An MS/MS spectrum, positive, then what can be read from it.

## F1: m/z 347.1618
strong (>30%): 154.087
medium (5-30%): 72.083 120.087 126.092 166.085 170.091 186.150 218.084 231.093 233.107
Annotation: Tentative composition C18H23N2O5+. This scan alone may not settle the call. Estimated probability 0.83. Observed at 13.1 min.
Peak formulas, by exact mass: 126.092: C7H12NO+ | 154.087: C8H12NO2+ | 218.084: C15H10N2+• | 231.093: C16H11N2+ | 233.107: C16H13N2+

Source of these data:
Source given for the study: vinegar
Acquired on: Agilent 5977B,  TripleTOF5600
Material: commercial vinegar
Project: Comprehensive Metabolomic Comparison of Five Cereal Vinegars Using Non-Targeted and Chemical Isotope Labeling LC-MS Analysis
